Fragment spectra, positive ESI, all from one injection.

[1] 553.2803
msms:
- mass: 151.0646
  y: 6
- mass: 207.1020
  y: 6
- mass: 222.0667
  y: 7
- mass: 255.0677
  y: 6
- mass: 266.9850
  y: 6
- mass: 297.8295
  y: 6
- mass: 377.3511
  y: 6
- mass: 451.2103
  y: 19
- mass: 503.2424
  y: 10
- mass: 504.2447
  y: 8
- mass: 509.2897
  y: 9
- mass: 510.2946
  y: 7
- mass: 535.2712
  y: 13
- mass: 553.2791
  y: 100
Mass differences fit H2O to 535.2712, CO2 to 509.2897. Retention 496 s.

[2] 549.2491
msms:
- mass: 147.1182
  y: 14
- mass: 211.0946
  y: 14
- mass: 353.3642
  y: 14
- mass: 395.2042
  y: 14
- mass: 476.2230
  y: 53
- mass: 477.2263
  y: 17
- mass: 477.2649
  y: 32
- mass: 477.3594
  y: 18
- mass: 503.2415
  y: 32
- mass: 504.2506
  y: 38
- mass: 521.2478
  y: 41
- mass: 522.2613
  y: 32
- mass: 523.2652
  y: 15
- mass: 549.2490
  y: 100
Mass differences fit CH2O2 to 503.2415. Retention 498 s.

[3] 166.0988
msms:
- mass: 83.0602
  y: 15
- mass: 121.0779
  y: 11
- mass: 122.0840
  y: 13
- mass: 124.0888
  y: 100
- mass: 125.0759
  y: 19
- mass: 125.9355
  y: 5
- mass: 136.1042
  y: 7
Likely formula C8H11N3O ([M+H]+, ion C8H12N3O+). Retention 546 s.

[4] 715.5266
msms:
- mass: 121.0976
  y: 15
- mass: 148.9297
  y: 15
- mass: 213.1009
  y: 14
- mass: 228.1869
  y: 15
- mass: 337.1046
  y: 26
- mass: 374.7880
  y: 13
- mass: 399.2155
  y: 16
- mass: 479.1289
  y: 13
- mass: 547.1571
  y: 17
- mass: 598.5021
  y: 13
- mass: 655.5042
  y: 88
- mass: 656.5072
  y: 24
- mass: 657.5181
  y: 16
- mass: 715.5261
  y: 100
Mass differences fit C2H4O2 to 655.5042. Retention 547 s.

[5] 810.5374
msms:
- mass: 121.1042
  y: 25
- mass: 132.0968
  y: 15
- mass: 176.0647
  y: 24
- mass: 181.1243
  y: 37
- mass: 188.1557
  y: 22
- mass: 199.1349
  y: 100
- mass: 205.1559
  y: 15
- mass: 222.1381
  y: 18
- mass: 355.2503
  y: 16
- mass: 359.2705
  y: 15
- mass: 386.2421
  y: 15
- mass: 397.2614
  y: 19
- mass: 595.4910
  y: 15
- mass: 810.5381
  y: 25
Tentative composition C44H76NO12+. Retention 559 s.

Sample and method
Species: Porites
Mass spectrometer: maXis
Study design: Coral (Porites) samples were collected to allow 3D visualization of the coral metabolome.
Sample: material: coral tissue
Project: 3D Coral Metabolomics
Repository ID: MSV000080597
